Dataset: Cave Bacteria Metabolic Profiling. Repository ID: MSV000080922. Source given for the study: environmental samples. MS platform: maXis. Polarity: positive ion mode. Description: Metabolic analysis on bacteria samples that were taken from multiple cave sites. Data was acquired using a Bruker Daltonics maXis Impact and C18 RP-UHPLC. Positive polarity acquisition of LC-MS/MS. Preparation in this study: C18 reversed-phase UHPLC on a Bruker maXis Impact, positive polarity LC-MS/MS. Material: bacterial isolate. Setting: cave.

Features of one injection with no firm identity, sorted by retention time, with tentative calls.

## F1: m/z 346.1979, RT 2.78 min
[[84.0809,14] [C5H10N+] / [86.0968,32] [C5H12N+] / [88.0404,15] [C3H6NO2+] / [110.0708,27] [C5H8N3+] / [129.1039,16] [C6H13N2O+] / [132.1025,57] [C6H14NO2+] / [141.1027,48] [C7H13N2O+] / [155.1181,15] [C8H15N2O+] / [156.1016,15] [C8H14NO2+] / [166.0880,46] [C9H12NO2+] / [169.0983,38] [C8H13N2O2+] / [183.1131,25] [C9H15N2O2+] / [187.1080,82] [C8H15N2O3+] / [201.1233,100] [C9H17N2O3+] / [212.0923,49] [C10H14NO4+] / [215.1026,19] [C9H15N2O4+] / [229.1163,19] [C10H17N2O4+] / [247.1285,49] [C10H19N2O5+ (C5H9NO lost)]]
Likely formula C15H27N3O6 ([M+H]+, ion C15H28N3O6+). Estimated probability 0.98.
Candidates for C15H27N3O6 [M+H]+, with the chance of each: Val-Asp-Leu, CC(C)CC(NC(=O)C(CC(=O)O)NC(=O)C(N)C(C)C)C(=O)O: 0.11; other: 0.89

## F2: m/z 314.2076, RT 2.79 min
[[86.0965,24] [C5H12N+] / [98.0961,45] [C6H12N+] / [110.0711,17] [C5H8N3+] / [112.1110,52] [C7H14N+] / [116.0719,63] [C5H10NO2+] / [120.0817,16] [C8H10N+] / [128.1082,27] [C7H14NO+] / [129.1083,25] / [141.1373,19] [C8H17N2+] / [146.0594,17] [C9H8NO+] / [155.1192,100] [C8H15N2O+] / [156.0757,17] [C6H10N3O2+] / [156.1204,28] / [169.1322,20] [C9H17N2O+] / [173.1282,92] [C8H17N2O2+] / [197.1301,16] [C10H17N2O2+] / [201.1243,69] [C9H17N2O3+] / [202.1273,16]]
Best ion formula, uncertain: C15H28N3O4+. This scan alone may not settle the call. Estimated probability 0.86.

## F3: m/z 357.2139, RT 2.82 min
[[84.0457,27] [C4H6NO+] / [86.0973,35] [C5H12N+] / [102.0551,20] [C4H8NO2+] / [115.0871,38] [C5H11N2O+] / [129.1025,100] [C6H13N2O+] / [130.0503,30] [C5H8NO3+] / [132.1050,19] / [148.0610,28] [C5H10NO4+] / [169.1346,22] [C9H17N2O+] / [181.0590,24] / [181.1339,19] [C10H17N2O+] / [183.1480,24] [C10H19N2O+] / [197.1289,50] [C10H17N2O2+] / [201.1237,39] [C9H17N2O3+] / [210.1606,18] [C11H20N3O+] / [226.1188,61] [C10H16N3O3+] / [325.2212,18] / [339.2037,19] [C16H27N4O4+ (H2O lost)]]
Best ion formula, uncertain: C16H29N4O5+. Estimated probability 0.81.

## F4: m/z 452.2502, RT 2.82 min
[[99.0562,24] [C4H7N2O+] / [110.0705,31] [C5H8N3+] / [116.0716,21] [C5H10NO2+] / [129.1034,26] [C6H13N2O+] / [136.0742,21] / [168.1138,82] [C8H14N3O+] / [179.0824,48] [C9H11N2O2+] / [195.1476,20] / [196.1100,29] / [197.1276,20] [C10H17N2O2+] / [217.1196,28] [C9H17N2O4+] / [223.1433,27] [C12H19N2O2+] / [224.1040,57] [C10H14N3O3+] / [226.1176,25] [C10H16N3O3+] / [229.1568,26] / [309.1442,100] [C15H21N2O5+] / [310.1495,31] / [435.2202,22] [C21H31N4O6+ (NH3 lost)]]
Likely formula C21H33N5O6 ([M+H]+, ion C21H34N5O6+). Estimated probability 0.81.

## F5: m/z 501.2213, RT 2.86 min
[[84.0449,29] [C4H6NO+] / [102.0550,43] [C4H8NO2+] / [129.0671,11] [C5H9N2O2+] / [130.0505,36] [C5H8NO3+] / [148.0609,41] [C5H10NO4+] / [183.1115,10] [C9H15N2O2+] / [195.0779,13] [C9H11N2O3+] / [197.1286,100] [C10H17N2O2+] / [198.1322,16] / [213.0873,20] [C9H13N2O4+] / [225.1240,26] [C11H17N2O3+] / [228.1342,13] [C10H18N3O3+] / [241.0827,56] [C10H13N2O5+] / [244.1312,11] / [259.0930,56] [C10H15N2O6+] / [260.0931,11] [C14H14NO4+] / [263.1386,12] [C14H19N2O3+] / [354.1653,11] [C16H24N3O6+]]
Likely formula C21H32N4O10 ([M+H]+, ion C21H33N4O10+). Estimated probability 0.86.
Candidates for C21H32N4O10 [M+H]+, with the chance of each: CC(C)CC(NC(=O)C1CCC(=O)N1)C(=O)NC(CCC(=O)O)C(=O)NC(CCC(=O)O)C(=O)O (in silico): 0.08; CCC(C)C(NC(=O)C1CCC(=O)N1)C(=O)NC(CCC(=O)O)C(=O)NC(CCC(=O)O)C(=O)O (in silico): 0.07; other: 0.85

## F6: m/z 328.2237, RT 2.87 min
[[84.0457,25] [C4H6NO+] / [86.0952,27] [C5H12N+] / [110.0712,26] [C5H8N3+] / [116.0709,29] [C5H10NO2+] / [118.0877,18] [C5H12NO2+] / [129.1007,35] [C6H13N2O+] / [130.0672,16] / [138.0897,18] [C8H12NO+] / [139.1234,22] [C8H15N2+] / [155.1158,22] / [169.1346,100] [C9H17N2O+] / [183.1142,82] [C9H15N2O2+] / [183.1478,23] [C10H19N2O+] / [185.1660,25] [C10H21N2O+] / [187.1452,25] [C9H19N2O2+] / [195.1158,27] [C15H15+] / [197.1289,25] [C10H17N2O2+] / [215.1388,51] [C10H19N2O3+]]
Tentatively CCC(C)C(NC(=O)C1CCCN1C(=O)C(N)C(C)C)C(=O)O or a related isomer (C16H29N3O4, [M+H]+). This scan alone may not settle the call. Estimated probability 0.52.
Candidates for C16H29N3O4 [M+H]+, with the chance of each: Ile-Pro-Val, CCC(C)C(N)C(=O)N1CCCC1C(=O)NC(C(=O)O)C(C)C: 0.25; Leu-Pro-Val, CC(C)CC(N)C(=O)N1CCCC1C(=O)NC(C(=O)O)C(C)C: 0.12; Diprotin B, CC(C)CC(NC(=O)C1CCCN1C(=O)C(N)C(C)C)C(=O)O: 0.07; CCC(C)C(NC(=O)C1CCCN1C(=O)C(N)C(C)C)C(=O)O: 0.05; other: 0.51

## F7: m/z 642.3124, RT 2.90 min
[[167.0826,11] [C8H11N2O2+] / [183.1489,10] [C10H19N2O+] / [184.1086,22] [C8H14N3O2+] / [196.0598,11] / [209.0938,10] / [211.1454,13] [C11H19N2O2+] / [212.1038,100] [C9H14N3O3+] / [213.0912,9] [C14H13O2+] / [215.1390,15] [C10H19N2O3+] / [217.1202,29] / [229.1187,14] / [230.1159,19] / [235.1176,9] / [244.1294,24] / [310.1385,12] / [314.1703,42] / [327.1669,75] / [328.1691,12]]
Likely formula C27H43N7O11 ([M+H]+, ion C27H44N7O11+). Estimated probability 0.90.

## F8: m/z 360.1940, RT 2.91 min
[[98.0606,4] [C5H8NO+] / [103.0553,4] / [116.0714,65] [C5H10NO2+] / [117.0737,5] / [120.0816,89] [C8H10N+] / [121.0843,6] / [126.0558,4] [C6H8NO2+] / [148.0769,4] [C9H10NO+] / [159.0652,3] / [166.0878,4] / [195.1122,3] / [201.1239,3] / [217.1348,100] [C13H17N2O+] / [218.1372,11] / [245.1282,9] [C14H17N2O2+] / [263.1395,80] [C14H19N2O3+ (C5H7NO lost)] / [264.1435,10] / [360.1923,8] [C19H26N3O4+ (precursor)]]
Tentatively Pro-Phe-Pro, O=C(NC(Cc1ccccc1)C(=O)N1CCCC1C(=O)O)C1CCCN1 or a related isomer (C19H25N3O4, [M+H]+). This scan alone may not settle the call. Estimated probability 0.51.
Candidates for C19H25N3O4 [M+H]+, with the chance of each: Pro-Phe-Pro, O=C(NC(Cc1ccccc1)C(=O)N1CCCC1C(=O)O)C1CCCN1: 0.36; other: 0.64

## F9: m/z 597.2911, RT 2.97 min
[[84.0459,9] [C4H6NO+] / [101.0713,18] [C4H9N2O+] / [155.0820,28] [C7H11N2O2+] / [181.0973,18] [C9H13N2O2+] / [183.1499,32] [C10H19N2O+] / [211.1455,9] [C11H19N2O2+] / [213.0898,10] / [217.1196,12] / [229.1561,100] [C11H21N2O3+] / [230.1584,17] / [231.0998,15] / [241.0822,15] / [252.1360,12] / [314.1714,18] [C14H24N3O5+] / [337.2240,22] / [365.2188,15] / [369.1432,19] [C15H21N4O7+] / [595.3101,12]]
Likely formula C26H40N6O10 ([M+H]+, ion C26H41N6O10+). Estimated probability 0.78.

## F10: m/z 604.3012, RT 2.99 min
[[116.0712,18] [C5H10NO2+] / [136.0768,67] [C8H10NO+] / [169.1349,70] [C9H17N2O+] / [197.1297,75] [C10H17N2O2+] / [227.1038,89] [C10H15N2O4+] / [229.1194,14] [C10H17N2O4+] / [233.1298,77] [C13H17N2O2+] / [261.1248,100] / [262.1276,18] / [326.1724,91] / [327.1755,16] / [342.1816,15] [C19H24N3O3+] / [360.1933,42] / [441.2355,24] / [461.2412,19] / [489.2367,75] [C24H33N4O7+] / [490.2404,21] / [604.3013,52] [C29H42N5O9+ (precursor)]]
[M+H]+ of C29H41N5O9; probably beta-casochemotide-1, CC(C)C(NC(=O)C1CCCN1C(=O)C(N)Cc1ccc(O)cc1)C(=O)NC(CCC(=O)O)C(=O)N1CCCC1C(=O)O or a near isomer. Likely class: Polypeptides. Estimated probability 0.74.
Candidates for C29H41N5O9 [M+H]+, with the chance of each: beta-casochemotide-1, CC(C)C(NC(=O)C1CCCN1C(=O)C(N)Cc1ccc(O)cc1)C(=O)NC(CCC(=O)O)C(=O)N1CCCC1C(=O)O: 0.74; other: 0.26

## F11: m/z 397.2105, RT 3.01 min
[[84.0449,12] [C4H6NO+] / [113.0721,8] [C5H9N2O+] / [127.0873,13] [C6H11N2O+] / [139.0873,6] [C7H11N2O+] / [141.0670,20] [C6H9N2O2+] / [155.0829,12] [C7H11N2O2+] / [169.0625,28] [C7H9N2O3+] / [183.0777,26] [C8H11N2O3+] / [183.1504,69] [C10H19N2O+] / [184.1541,6] / [213.1264,6] [C15H17O+] / [229.1560,100] [C11H21N2O3+] / [230.1595,13] / [238.1189,9] [C11H16N3O3+] / [266.1143,42] [C12H16N3O4+] / [267.1153,5] / [286.1757,5] [C13H24N3O4+] / [351.2037,20] [C17H27N4O4+ (CH2O2 lost)]]
Likely formula C18H28N4O6 ([M+H]+, ion C18H29N4O6+). This scan alone may not settle the call. Estimated probability 0.76.

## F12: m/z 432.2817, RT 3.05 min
[[89.0611,46] [C4H9O2+] / [102.0557,15] [C4H8NO2+] / [110.0723,22] / [116.0710,32] [C5H10NO2+] / [120.0807,16] [C8H10N+] / [129.1026,17] / [130.0644,16] [C9H8N+] / [131.0693,15] [C6H11O3+] / [133.0869,100] [C6H13O3+] / [173.1288,40] / [174.1323,16] / [177.1124,32] [C8H17O4+] / [188.0740,15] / [201.1251,16] / [221.1346,15] [C17H17+] / [227.1015,20] / [334.1729,27] / [415.2549,16] [C18H39O10+ (NH3 lost)]]
Composition C18H42NO10+; not identified further. This scan alone may not settle the call. Estimated probability 0.91.

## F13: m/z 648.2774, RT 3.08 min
[[102.0553,62] [C4H8NO2+] / [173.1308,33] / [199.0728,20] / [200.0576,17] / [201.1254,20] / [217.1197,28] / [233.1503,19] / [241.0842,17] / [301.1062,20] / [302.1693,18] / [314.1722,48] / [329.0998,100] / [380.1109,20] / [388.1396,18] / [398.1222,94] / [399.1233,17] / [416.1318,76] / [511.2060,23]]
Best ion formula, uncertain: C28H43N5NaO11+. Another ion of the same compound would help confirm this. Estimated probability 0.58.

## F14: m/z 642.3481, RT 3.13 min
[[115.0867,16] [C5H11N2O+] / [183.0928,21] [C12H11N2+] / [185.1660,63] [C10H21N2O+] / [198.1259,24] / [201.1252,42] / [213.1610,40] [C11H21N2O2+] / [217.1194,20] / [226.1195,79] [C10H16N3O3+] / [229.1196,29] / [266.1516,29] / [312.1566,100] / [314.1718,24] / [330.1674,27] / [355.1628,34] / [428.1426,22] [C16H22N5O9+] / [472.2421,83] / [473.2415,21] [C23H37O10+] / [542.3177,21]]
Likely formula C28H47N7O10 ([M+H]+, ion C28H48N7O10+). Estimated probability 0.74.

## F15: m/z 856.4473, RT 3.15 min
[[155.0825,10] [C7H11N2O2+] / [186.1247,11] [C8H16N3O2+] / [230.1149,7] / [284.1260,63] / [285.1283,10] / [369.2150,20] / [397.2107,50] / [398.2125,10] / [468.2834,6] / [496.2789,30] / [497.2365,7] / [497.2820,6] / [610.3212,13] / [643.3342,100] / [644.3366,29] / [645.3369,7] / [709.3914,8] / [856.4465,26] [C37H62N9O14+ (precursor)]]
Likely formula C37H61N9O14 ([M+H]+, ion C37H62N9O14+). This scan alone may not settle the call. Estimated probability 0.72.

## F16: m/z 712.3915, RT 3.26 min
[[116.0718,8] [C5H10NO2+] / [159.0773,8] [C6H11N2O3+] / [183.1508,43] [C10H19N2O+] / [187.0725,12] / [211.1456,54] [C11H19N2O2+] / [215.1398,9] [C10H19N2O3+] / [217.1199,61] / [286.1418,11] / [294.1830,15] / [312.1936,100] / [313.1967,16] / [383.1942,15] / [409.2458,11] / [427.2577,78] / [428.2592,22] / [496.2780,11] / [597.3289,28] / [598.3302,11]]
Best ion formula, uncertain: C32H54N7O11+. Estimated probability 0.59.

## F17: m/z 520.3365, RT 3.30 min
[[89.0607,61] [C4H9O2+ (*CCOCCO)] / [102.0563,12] / [103.0396,9] [C4H7O3+] / [110.0702,7] / [130.0532,6] / [131.0703,6] [C6H11O3+] / [133.0869,100] [C6H13O3+ (*CCOCCOCCO)] / [134.0893,7] / [177.1125,35] [C8H17O4+ (*CCOCCOCCOCCO)] / [183.1503,6] / [198.1270,6] [C14H16N+] / [213.1253,8] [C15H17O+] / [217.1191,9] / [221.1400,7] [C10H21O5+ (*CCOCCOCCOCCOCCO)] / [229.1570,10] [C16H21O+] / [263.1408,6] [C19H19O+] / [265.1647,6] [C12H25O6+ (*CCOCCOCCOCCOCCOCCO)] / [503.3081,23] [C22H47O12+ (NH3 lost)]]
[M+NH4]+ of C22H46O12, probably undecaethylene glycol, OCCOCCOCCOCCOCCOCCOCCOCCOCCOCCOCCO. Estimated probability 0.80.
Candidates for C22H46O12 [M+NH4]+, with the chance of each: undecaethylene glycol, OCCOCCOCCOCCOCCOCCOCCOCCOCCOCCOCCO: 0.80; other: 0.20

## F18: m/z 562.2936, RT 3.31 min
[[104.0535,16] [C4H10NS+] / [130.0655,6] [C9H8N+] / [130.0879,8] [C6H12NO2+] / [141.0664,5] [C6H9N2O2+] / [157.0979,6] [C7H13N2O2+] / [175.1087,18] [C7H15N2O3+] / [185.0934,33] [C8H13N2O3+] / [188.0710,12] [C11H10NO2+] / [203.1040,17] [C8H15N2O4+] / [217.1198,6] [C9H17N2O4+] / [229.1016,5] / [229.1559,100] [C11H21N2O3+] / [230.1593,11] / [233.1310,6] / [245.1254,8] [C9H17N4O4+] / [270.1255,7] / [316.1336,14] [C13H22N3O4S+] / [360.1966,10]]
Likely formula C24H43N5O8S ([M+H]+, ion C24H44N5O8S+). Estimated probability 0.87.

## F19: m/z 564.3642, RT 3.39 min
[[86.0987,8] / [87.0458,9] [C4H7O2+] / [89.0611,52] [C4H9O2+] / [133.0876,100] [C6H13O3+] / [134.0898,13] / [175.0963,10] [C8H15O4+] / [177.1129,51] [C8H17O4+] / [206.1316,8] / [211.1452,8] / [215.1388,9] / [219.0807,8] [C16H11O+] / [221.1392,18] [C10H21O5+] / [229.1571,13] [C16H21O+] / [265.1654,10] [C12H25O6+] / [293.1622,31] / [547.3363,28] [C24H51O13+ (NH3 lost)] / [548.3361,15] / [564.3692,7]]
Composition C24H54NO13+; not identified further. This scan alone may not settle the call. Estimated probability 0.94.

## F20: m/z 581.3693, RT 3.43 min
[[127.0873,9] [C6H11N2O+] / [155.0825,25] [C7H11N2O2+] / [169.1348,100] [C9H17N2O+] / [170.1375,11] / [197.1299,90] [C10H17N2O2+] / [198.1327,11] / [215.1403,90] [C10H19N2O3+] / [216.1430,12] / [254.1516,10] / [268.1672,5] / [272.1619,36] / [273.1640,7] / [310.2150,16] / [339.2398,5] / [367.2354,20] [C18H31N4O4+] / [368.2386,6] / [385.2469,10] / [581.3691,43] [C28H49N6O7+ (precursor)]]
Likely formula C28H48N6O7 ([M+H]+, ion C28H49N6O7+). This scan alone may not settle the call. Estimated probability 0.84.
Candidates for C28H48N6O7 [M+H]+, with the chance of each: CC(C)CC(NC(=O)C(NC(=O)C1CCCN1)C(C)C)C(=O)NCC(=O)N1CCCC1C(=O)NC(C(=O)O)C(C)C: 0.16; other: 0.84

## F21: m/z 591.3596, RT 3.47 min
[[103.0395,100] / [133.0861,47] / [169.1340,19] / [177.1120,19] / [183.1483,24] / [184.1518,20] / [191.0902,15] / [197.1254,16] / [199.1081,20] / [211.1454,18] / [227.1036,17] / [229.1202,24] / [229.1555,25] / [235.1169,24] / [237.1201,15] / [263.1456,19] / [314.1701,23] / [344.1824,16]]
No confident formula. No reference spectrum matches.

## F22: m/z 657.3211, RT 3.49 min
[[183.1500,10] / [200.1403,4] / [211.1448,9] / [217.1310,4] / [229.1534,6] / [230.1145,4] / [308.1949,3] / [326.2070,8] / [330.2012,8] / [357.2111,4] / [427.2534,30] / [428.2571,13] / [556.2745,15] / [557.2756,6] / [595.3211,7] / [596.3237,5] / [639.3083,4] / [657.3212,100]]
Precursor loses H2O to 639.3083. Tentative formulas, best first: C31H49N2O13+ (100% of fragment height). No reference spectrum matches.

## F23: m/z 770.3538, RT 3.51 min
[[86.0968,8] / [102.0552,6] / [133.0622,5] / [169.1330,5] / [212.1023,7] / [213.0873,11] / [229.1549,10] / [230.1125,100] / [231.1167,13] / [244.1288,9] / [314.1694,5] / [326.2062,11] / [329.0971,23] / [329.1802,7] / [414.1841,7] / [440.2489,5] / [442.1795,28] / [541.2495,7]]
Small ions: 102.0552 C4H8NO2+, 86.0968 C5H12N+. No confident formula. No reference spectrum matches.

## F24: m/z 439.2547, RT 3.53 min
[[84.0444,4] [C4H6NO+] / [86.0963,8] [C5H12N+] / [116.0706,100] [C5H10NO2+] / [117.0737,7] / [126.0556,3] / [129.0656,11] [C5H9N2O2+] / [183.1488,29] [C10H19N2O+] / [184.1519,5] / [185.1650,4] / [197.1283,67] [C10H17N2O2+] / [198.1312,7] / [211.1434,18] [C11H19N2O2+] / [215.1388,14] [C10H19N2O3+] / [225.1241,8] [C11H17N2O3+] / [229.1544,47] [C11H21N2O3+] / [230.1572,4] / [326.2065,19] [C16H28N3O4+] / [394.1988,4]]
Likely formula C21H34N4O6 ([M+H]+, ion C21H35N4O6+). Estimated probability 0.86.

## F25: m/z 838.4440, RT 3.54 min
[[155.0825,12] [C7H11N2O2+] / [183.1492,17] [C10H19N2O+] / [213.1231,7] / [217.1329,9] [C13H17N2O+] / [230.1131,45] / [245.1280,19] / [252.1343,16] / [337.2236,55] / [338.2244,13] / [365.2170,80] / [366.2199,12] / [440.2508,7] / [594.3241,100] / [595.3271,28] / [609.3382,25] / [610.3386,9] / [741.3931,8] [C36H53N8O9+ (C5H7NO lost)] / [838.4457,92] [C41H60N9O10+ (precursor)]]
Tentatively CCC(C)C(NC(=O)C1CCCN1C(=O)CNC(=O)C1CCCN1C(=O)C(Cc1ccccc1)NC(=O)C1CCCN1)C(=O)N1CCCC1C(=O)NC(CC(N)=O)C(=O)O or a related isomer (C41H59N9O10, [M+H]+). Likely class: Peptidomimetics. Estimated probability 0.52.
Candidates for C41H59N9O10 [M+H]+, with the chance of each: CCC(C)C(NC(=O)C1CCCN1C(=O)CNC(=O)C1CCCN1C(=O)C(Cc1ccccc1)NC(=O)C1CCCN1)C(=O)N1CCCC1C(=O)NC(CC(N)=O)C(=O)O: 0.52; CC(C)CC(NC(=O)C1CCCN1C(=O)CNC(=O)C1CCCN1C(=O)C(Cc1ccccc1)NC(=O)C1CCCN1)C(=O)N1CCCC1C(=O)NC(CC(N)=O)C(=O)O (in silico): 0.05; other: 0.43
